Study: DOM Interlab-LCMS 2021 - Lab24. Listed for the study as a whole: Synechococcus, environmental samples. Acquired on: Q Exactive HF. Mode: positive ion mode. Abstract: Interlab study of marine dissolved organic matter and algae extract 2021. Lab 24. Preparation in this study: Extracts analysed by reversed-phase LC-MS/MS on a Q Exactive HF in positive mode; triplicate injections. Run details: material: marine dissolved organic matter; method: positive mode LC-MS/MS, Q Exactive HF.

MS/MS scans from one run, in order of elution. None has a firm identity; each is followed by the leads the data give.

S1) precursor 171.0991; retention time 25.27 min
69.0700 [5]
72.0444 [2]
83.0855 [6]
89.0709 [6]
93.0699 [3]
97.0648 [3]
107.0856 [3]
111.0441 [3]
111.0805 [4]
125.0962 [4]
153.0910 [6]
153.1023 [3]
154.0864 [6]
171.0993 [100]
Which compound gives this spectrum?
Small ions: 111.0441 C6H7O2+, 97.0648 C6H9O+.

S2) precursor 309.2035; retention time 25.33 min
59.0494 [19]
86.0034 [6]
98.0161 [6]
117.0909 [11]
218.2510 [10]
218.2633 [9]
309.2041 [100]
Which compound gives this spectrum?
Ion formula C16H30NaO4+; adduct and structure open. Another ion of the same compound would help confirm this.

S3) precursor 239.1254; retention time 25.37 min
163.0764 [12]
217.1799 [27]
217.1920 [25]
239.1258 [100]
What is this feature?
Ion formula C11H20NaO4+; adduct and structure open. Another ion of the same compound would help confirm this.

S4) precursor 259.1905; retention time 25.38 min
50.0605 [16]
67.9052 [18]
81.0701 [18] C6H9+
111.0443 [19] C6H7O2+
147.0654 [22] C6H11O4+
149.1326 [59] C11H17+
163.1483 [30] C12H19+ loss of C2H8O4
167.1069 [25]
177.1274 [26] C12H17O+ loss of C2H10O3
215.7567 [100]
245.1749 [76] C13H25O4+ loss of CH2
Best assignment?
Best ion formula, uncertain: C14H27O4+. Estimated probability 0.58.
Chance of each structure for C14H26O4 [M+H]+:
Valproate pivoxil, CCCC(CCC)C(=O)OCOC(=O)C(C)(C)C 0.44
something else 0.56

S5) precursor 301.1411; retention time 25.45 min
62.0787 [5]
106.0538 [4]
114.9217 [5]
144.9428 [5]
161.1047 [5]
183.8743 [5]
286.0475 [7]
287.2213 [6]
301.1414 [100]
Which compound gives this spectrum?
Ion formula C16H22NaO4+; adduct and structure open. Another ion of the same compound would help confirm this.

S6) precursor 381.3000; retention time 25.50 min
55.0545 [7] C4H7+
67.0544 [10] C5H7+
69.0700 [12] C5H9+
81.0699 [14] C6H9+
83.0856 [17] C6H11+
95.0856 [21] C7H11+
97.1013 [13] C7H13+
109.1011 [17] C8H13+
121.1012 [14] C9H13+
135.1169 [13] C10H15+
149.1335 [7] C11H17+
264.8941 [6]
265.2521 [14] C18H33O+
381.3002 [100] C23H41O4+ precursor
What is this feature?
Best ion formula, uncertain: C23H41O4+.

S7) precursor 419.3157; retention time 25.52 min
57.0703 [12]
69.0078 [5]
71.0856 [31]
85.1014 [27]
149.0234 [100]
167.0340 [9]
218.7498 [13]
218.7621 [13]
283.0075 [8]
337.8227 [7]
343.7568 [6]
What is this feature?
Formula candidates: C26H43O4+ (61% of fragment height). The first would be C26H42O4 as [M+H]+. Assuming C26H43O4+: main product ions: 167.0340 C8H7O4+, 149.0234 C8H5O3+, 85.1014 C6H13+, 71.0856 C5H11+, 57.0703 C4H9+.

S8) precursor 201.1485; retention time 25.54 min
70.9192 [15]
81.0701 [22] C6H9+
95.0549 [15]
95.0858 [26] C7H11+
105.0699 [15] C8H9+ loss of C3H12O3
117.9178 [18]
119.9001 [18]
123.0807 [31] C8H11O+ loss of C3H10O2
123.1170 [100] C9H15+ loss of C2H6O3
137.0958 [19] C9H13O+ loss of C2H8O2
151.0755 [53]
168.1538 [17]
187.1334 [39] C10H19O3+ loss of CH2
201.1477 [67] C11H21O3+ precursor
Identity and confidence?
Best ion formula, uncertain: C11H21O3+. Estimated probability 0.68.

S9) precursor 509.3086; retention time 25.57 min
51.9003 [5]
83.0029 [5]
160.0774 [5]
239.9281 [5]
291.0934 [5]
336.9954 [5]
364.0339 [5]
381.2989 [10] C21H42NaO4+
403.2819 [9] C23H40NaO4+
449.2866 [12] C24H42NaO6+ loss of C2H4O2
463.3032 [65] C25H44NaO6+ loss of CH2O2
469.3770 [6]
497.7032 [5]
509.3092 [100] C26H46NaO8+ precursor
Best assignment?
Best ion formula, uncertain: C26H46NaO8+. Another ion of the same compound would help confirm this. Estimated probability 0.79.

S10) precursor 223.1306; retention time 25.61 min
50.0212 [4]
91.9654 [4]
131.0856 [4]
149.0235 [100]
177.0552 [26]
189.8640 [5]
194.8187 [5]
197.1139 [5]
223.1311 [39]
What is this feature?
Ion formula C11H20NaO3+; adduct and structure open. Another ion of the same compound would help confirm this. Much of the strong signal is not assigned to this ion.

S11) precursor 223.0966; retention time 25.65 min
76.0704 [6]
76.9106 [6]
88.0476 [7]
105.9589 [6]
109.1100 [6]
149.0234 [100] C8H5O3+ loss of C4H10O
156.9305 [6]
165.7915 [7]
177.0547 [32] C10H9O3+ loss of C2H6O
183.8112 [6]
214.7909 [6]
223.0940 [30] C12H15O4+ precursor
What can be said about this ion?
Tentatively Diethyl phthalate, CCOC(=O)c1ccccc1C(=O)OCC (C12H14O4, [M+H]+). Estimated probability 0.56.
Chance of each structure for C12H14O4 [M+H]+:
Diethyl phthalate, CCOC(=O)c1ccccc1C(=O)OCC 0.56
Monobutyl phthalate, CCCCOC(=O)c1ccccc1C(=O)O 0.03
something else 0.41

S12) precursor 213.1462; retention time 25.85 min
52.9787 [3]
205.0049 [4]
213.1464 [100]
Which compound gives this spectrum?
Ion formula C10H22NaO3+; adduct and structure open. Another ion of the same compound would help confirm this.

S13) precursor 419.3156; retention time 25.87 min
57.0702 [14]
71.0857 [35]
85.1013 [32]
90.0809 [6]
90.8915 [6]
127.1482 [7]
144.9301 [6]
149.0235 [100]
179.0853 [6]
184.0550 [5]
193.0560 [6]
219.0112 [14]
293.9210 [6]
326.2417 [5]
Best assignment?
Formula candidates: C26H43O4+ (60% of fragment height). Assuming C26H43O4+: peaks explained: 179.0853 C14H11+, 149.0235 C8H5O3+, 127.1482 C9H19+, 85.1013 C6H13+, 71.0857 C5H11+, 57.0702 C4H9+.

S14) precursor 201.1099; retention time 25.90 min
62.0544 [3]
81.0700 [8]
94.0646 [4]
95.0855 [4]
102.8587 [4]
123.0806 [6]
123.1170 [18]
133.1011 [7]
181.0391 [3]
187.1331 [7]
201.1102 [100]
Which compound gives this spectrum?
Best ion formula, uncertain: C8H18NaO4+. This spectrum alone may not be enough to confirm it.

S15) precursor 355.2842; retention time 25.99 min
57.0702 [14] C4H9+
71.0857 [15] C5H11+
81.0700 [12] C6H9+
83.0855 [8] C6H11+
85.1012 [13] C6H13+
88.9313 [7]
95.0855 [18] C7H11+
97.1010 [10] C7H13+
101.8654 [7]
109.1012 [11] C8H13+
123.1168 [11] C9H15+
231.8525 [7]
239.2372 [20] C16H31O+
355.2841 [100] C21H39O4+ precursor
What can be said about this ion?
Ion formula C21H39O4+; adduct and structure open. Likely class: Glycerolipids. Estimated probability 1.00.

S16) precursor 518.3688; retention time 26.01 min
57.0338 [2]
69.0700 [3]
81.0700 [4]
83.0856 [3]
95.0856 [6] C7H11+
97.1013 [3]
109.1013 [3]
117.0547 [4]
121.1012 [3]
159.0654 [92] C7H11O4+
247.2420 [3]
265.2524 [10] C18H33O+
381.3001 [100] C23H41O4+
441.3202 [4] C25H45O6+ loss of C2H7NO2
Which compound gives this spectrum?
[M+NH4]+ of C27H48O8; a weak lead is 2,3-diacetyloxypropyl 9-acetyloxyoctadecanoate, CCCCCCCCCC(CCCCCCCC(=O)OCC(COC(C)=O)OC(C)=O)OC(C)=O or something close to it. Estimated probability 0.52.
Chance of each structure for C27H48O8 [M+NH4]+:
2,3-diacetyloxypropyl 12-acetyloxyoctadecanoate, CCCCCCC(CCCCCCCCCCC(=O)OCC(COC(C)=O)OC(C)=O)OC(C)=O 0.30
1,3-diacetyloxypropan-2-yl 12-acetyloxyoctadecanoate, CCCCCCC(CCCCCCCCCCC(=O)OC(COC(C)=O)COC(C)=O)OC(C)=O 0.07
CCCCCCCC(CCCCCCCCCC(=O)OCC(COC(C)=O)OC(C)=O)OC(C)=O 0.06
2,3-diacetyloxypropyl 9-acetyloxyoctadecanoate, CCCCCCCCCC(CCCCCCCC(=O)OCC(COC(C)=O)OC(C)=O)OC(C)=O 0.04
1,3-diacetyloxypropan-2-yl 10-acetyloxyoctadecanoate, CCCCCCCCC(CCCCCCCCC(=O)OC(COC(C)=O)COC(C)=O)OC(C)=O 0.03
something else 0.50

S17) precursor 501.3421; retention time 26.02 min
57.0339 [3]
67.0545 [3]
69.0700 [3]
81.0700 [4]
83.0857 [4] C6H11+
95.0858 [8] C7H11+
97.1013 [6] C7H13+
109.1014 [5] C8H13+
117.0548 [5] C5H9O3+
121.1015 [5] C9H13+
135.1168 [5] C10H15+
159.0653 [100] C7H11O4+
265.2528 [11] C18H33O+
381.3000 [87] C23H41O4+
What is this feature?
Likely formula C27H48O8 ([M+H]+, ion C27H49O8+). Estimated probability 0.98.
Chance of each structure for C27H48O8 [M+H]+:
2,3-diacetyloxypropyl 12-acetyloxyoctadecanoate, CCCCCCC(CCCCCCCCCCC(=O)OCC(COC(C)=O)OC(C)=O)OC(C)=O 0.30
CCCCCCCC(CCCCCCCCCC(=O)OCC(COC(C)=O)OC(C)=O)OC(C)=O 0.08
1,3-diacetyloxypropan-2-yl 12-acetyloxyoctadecanoate, CCCCCCC(CCCCCCCCCCC(=O)OC(COC(C)=O)COC(C)=O)OC(C)=O 0.05
something else 0.57

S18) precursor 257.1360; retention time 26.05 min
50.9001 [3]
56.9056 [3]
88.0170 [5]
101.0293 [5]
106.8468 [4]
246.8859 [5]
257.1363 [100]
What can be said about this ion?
Best ion formula, uncertain: C11H22NaO5+. A better scan would help confirm this.

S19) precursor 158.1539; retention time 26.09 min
102.0914 [13] C5H12NO+ loss of C4H8
154.9230 [3]
158.1541 [100] C9H20NO+ precursor
What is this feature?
Likely formula C9H19NO ([M+H]+, ion C9H20NO+). A better scan would help confirm this. Estimated probability 0.87.

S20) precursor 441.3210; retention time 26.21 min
57.0339 [6] C3H5O+
81.0700 [9] C6H9+
83.0856 [8] C6H11+
95.0855 [14] C7H11+
97.1012 [9] C7H13+
109.1013 [6] C8H13+
111.1169 [6] C8H15+
121.1010 [10] C9H13+
135.1169 [14] C10H15+
149.1321 [6] C11H17+
159.0653 [100] C7H11O4+
247.2420 [6] C18H31+
265.2530 [21] C18H33O+
381.3002 [58] C23H41O4+ loss of C2H4O2
What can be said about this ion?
Likely formula C25H44O6 ([M+H]+, ion C25H45O6+). Likely class: Glycerolipids. Estimated probability 0.95.

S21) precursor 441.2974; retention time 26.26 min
69.0700 [11] C5H9+
81.0699 [8] C6H9+
83.0855 [12] C6H11+
95.0856 [21] C7H11+
109.1014 [8] C8H13+
111.1165 [8] C8H15+
121.0619 [7] C6H10NaO+
121.1015 [15] C9H13+
135.1169 [12] C10H15+
159.0654 [100] C7H11O4+
247.2431 [7] C18H31+
265.2531 [24] C18H33O+
381.3002 [64] C23H41O4+ loss of C3HNa
441.2969 [48] C26H42NaO4+ precursor
Identity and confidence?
[M+Na]+ of C26H42O4; a weak lead is Diisononyl phthalate, CC(C)CCCCCCOC(=O)c1ccccc1C(=O)OCCCCCCC(C)C or something close to it. Likely class: Benzene and substituted derivatives. Another ion of the same compound would help confirm this. Estimated probability 0.52.

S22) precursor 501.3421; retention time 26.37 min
92.9708 [6]
95.0856 [8] C7H11+
96.9479 [6]
134.1073 [7]
159.0654 [100] C7H11O4+
169.9982 [7]
206.9004 [7]
217.2041 [13]
217.2168 [16] C13H29O2+
261.8377 [7]
304.1801 [10]
315.3812 [7]
381.3000 [49] C23H41O4+
What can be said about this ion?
[M+H]+ of C27H48O8; a weak lead is 2,3-diacetyloxypropyl 10-acetyloxyoctadecanoate, CCCCCCCCC(CCCCCCCCC(=O)OCC(COC(C)=O)OC(C)=O)OC(C)=O or something close to it. A better scan would help confirm this. Estimated probability 0.50.

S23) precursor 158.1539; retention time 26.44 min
56.9458 [3]
102.0914 [17] C5H12NO+ loss of C4H8
158.1540 [100] C9H20NO+ precursor
Identity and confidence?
Likely formula C9H19NO ([M+H]+, ion C9H20NO+). A better scan would help confirm this. Estimated probability 0.84.

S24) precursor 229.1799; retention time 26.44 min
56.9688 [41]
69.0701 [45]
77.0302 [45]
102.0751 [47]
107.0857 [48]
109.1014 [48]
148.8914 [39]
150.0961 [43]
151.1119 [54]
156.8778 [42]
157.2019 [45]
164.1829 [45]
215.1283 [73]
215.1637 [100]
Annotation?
Best ion formula, uncertain: C13H25O3+.

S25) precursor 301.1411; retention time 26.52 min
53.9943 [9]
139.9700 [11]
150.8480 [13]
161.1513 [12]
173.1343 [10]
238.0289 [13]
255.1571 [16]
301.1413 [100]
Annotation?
Ion formula C16H22NaO4+; adduct and structure open. Another ion of the same compound would help confirm this.

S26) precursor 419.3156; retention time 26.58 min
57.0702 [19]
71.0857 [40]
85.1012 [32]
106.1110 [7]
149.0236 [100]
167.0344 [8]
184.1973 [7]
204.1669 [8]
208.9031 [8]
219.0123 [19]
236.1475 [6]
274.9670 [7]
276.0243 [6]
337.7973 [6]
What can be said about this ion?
Formula candidates: C26H43O4+ (54% of fragment height). The first would be C26H42O4 as [M+H]+. Assuming C26H43O4+: fragments: 167.0344 C8H7O4+, 149.0236 C8H5O3+, 85.1012 C6H13+, 71.0857 C5H11+, 57.0702 C4H9+.

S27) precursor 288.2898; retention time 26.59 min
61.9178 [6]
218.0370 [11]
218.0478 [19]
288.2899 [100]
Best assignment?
Best ion formula, uncertain: C17H38NO2+. A better scan would help confirm this.

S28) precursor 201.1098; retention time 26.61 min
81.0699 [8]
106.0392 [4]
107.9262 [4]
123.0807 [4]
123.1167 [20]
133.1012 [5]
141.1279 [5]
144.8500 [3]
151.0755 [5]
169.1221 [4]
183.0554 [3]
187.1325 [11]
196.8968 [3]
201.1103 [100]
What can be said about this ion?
Best ion formula, uncertain: C8H18NaO4+. This spectrum alone may not be enough to confirm it.

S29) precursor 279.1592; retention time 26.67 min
57.0702 [5] C4H9+
57.9334 [4]
83.9736 [4]
92.9192 [4]
107.1141 [4]
149.0235 [100] C8H5O3+
167.0341 [5] C8H7O4+
238.1168 [4]
279.1568 [14] C16H23O4+ precursor
What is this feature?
[M+H]+ of C16H22O4; a weak lead is MEHP, CCCCC(CC)COC(=O)c1ccccc1C(=O)O or something close to it. Likely class: Benzene and substituted derivatives. Estimated probability 0.65.
Chance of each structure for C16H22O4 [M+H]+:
MEHP, CCCCC(CC)COC(=O)c1ccccc1C(=O)O 0.32
Octyl hydrogen phthalate, CCCCCCCCOC(=O)c1ccccc1C(=O)O 0.04
something else 0.64
